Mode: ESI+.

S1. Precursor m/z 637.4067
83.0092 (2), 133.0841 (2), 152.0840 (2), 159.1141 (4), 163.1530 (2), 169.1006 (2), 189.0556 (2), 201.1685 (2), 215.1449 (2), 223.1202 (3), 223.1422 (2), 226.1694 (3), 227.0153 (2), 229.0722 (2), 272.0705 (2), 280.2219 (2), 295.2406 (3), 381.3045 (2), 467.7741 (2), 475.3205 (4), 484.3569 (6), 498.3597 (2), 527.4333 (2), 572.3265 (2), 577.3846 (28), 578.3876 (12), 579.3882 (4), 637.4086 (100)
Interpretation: Losses from the precursor: C2H4O2 to 577.3846. Retention time: 629 s.

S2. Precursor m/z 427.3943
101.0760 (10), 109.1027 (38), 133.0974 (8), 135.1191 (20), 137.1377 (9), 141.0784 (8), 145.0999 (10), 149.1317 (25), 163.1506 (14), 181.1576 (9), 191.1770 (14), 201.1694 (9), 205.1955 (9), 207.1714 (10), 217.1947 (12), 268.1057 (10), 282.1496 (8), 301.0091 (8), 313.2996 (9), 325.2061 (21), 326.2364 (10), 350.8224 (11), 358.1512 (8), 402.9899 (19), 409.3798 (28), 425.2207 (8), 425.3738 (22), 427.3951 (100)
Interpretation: Tentative composition C30H51O+. Retention time: 636 s.

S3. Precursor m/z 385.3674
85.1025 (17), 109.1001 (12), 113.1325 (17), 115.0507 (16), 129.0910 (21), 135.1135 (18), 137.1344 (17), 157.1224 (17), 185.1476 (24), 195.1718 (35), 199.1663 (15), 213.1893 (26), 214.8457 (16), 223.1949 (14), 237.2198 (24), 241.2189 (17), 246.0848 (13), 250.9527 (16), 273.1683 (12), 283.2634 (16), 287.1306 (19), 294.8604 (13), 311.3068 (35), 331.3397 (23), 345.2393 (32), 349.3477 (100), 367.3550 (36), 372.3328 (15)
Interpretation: Tentative composition C24H49O3+. Much of the strong signal is not assigned to this ion. Retention time: 660 s.

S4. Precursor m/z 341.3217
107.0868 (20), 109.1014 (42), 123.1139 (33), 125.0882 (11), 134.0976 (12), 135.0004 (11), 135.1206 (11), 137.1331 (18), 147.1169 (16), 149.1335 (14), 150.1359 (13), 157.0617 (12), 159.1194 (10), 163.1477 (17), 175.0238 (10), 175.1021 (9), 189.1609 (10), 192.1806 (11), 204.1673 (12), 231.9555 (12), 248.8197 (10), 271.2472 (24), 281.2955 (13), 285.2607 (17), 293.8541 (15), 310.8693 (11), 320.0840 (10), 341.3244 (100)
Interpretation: Losses from the precursor: C4H8 to 285.2607. Low-mass fragments fit 149.1335 C11H17+, 137.1331 C10H17+, 134.0976 C9H12N+, 107.0868 C8H11+. Retention time: 677 s.

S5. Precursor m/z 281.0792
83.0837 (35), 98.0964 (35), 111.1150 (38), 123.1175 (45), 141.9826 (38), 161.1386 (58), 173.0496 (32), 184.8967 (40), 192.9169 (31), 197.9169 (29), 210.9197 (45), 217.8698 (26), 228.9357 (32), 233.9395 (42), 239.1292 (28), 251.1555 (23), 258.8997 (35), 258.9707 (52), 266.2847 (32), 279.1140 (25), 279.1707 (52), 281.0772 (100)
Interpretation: Tentative composition C15H14NaO4+. This ion alone may not settle the call. Much of the strong signal is not assigned to this ion. Retention time: 691 s.

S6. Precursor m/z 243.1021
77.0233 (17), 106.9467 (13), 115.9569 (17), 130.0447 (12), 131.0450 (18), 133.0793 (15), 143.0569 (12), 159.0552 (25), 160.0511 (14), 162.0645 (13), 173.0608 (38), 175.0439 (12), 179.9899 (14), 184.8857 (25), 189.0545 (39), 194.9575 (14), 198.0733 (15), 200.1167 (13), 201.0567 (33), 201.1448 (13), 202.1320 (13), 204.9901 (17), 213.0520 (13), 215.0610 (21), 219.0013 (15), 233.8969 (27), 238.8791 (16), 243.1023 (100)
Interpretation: Tentative composition C15H15O3+. Retention time: 794 s.

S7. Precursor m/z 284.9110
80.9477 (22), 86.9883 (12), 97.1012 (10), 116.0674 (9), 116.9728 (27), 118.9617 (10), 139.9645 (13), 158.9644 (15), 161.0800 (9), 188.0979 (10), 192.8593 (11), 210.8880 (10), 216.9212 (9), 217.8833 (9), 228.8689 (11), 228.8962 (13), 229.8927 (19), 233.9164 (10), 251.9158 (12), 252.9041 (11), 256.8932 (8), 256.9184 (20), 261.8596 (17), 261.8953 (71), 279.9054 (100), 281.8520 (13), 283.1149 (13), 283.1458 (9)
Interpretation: Losses from the precursor: CO to 256.9184. Retention time: 813 s.

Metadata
Organism: Citrus sinensis
MS platform: maXis 4G
Preparation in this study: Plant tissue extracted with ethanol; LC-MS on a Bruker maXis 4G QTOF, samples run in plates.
Health: Survivor
Genotype: rootstock: Sour Orange
Hlb disease rating: 2.5
Strain: Parson Brown
Material: Roots
Project: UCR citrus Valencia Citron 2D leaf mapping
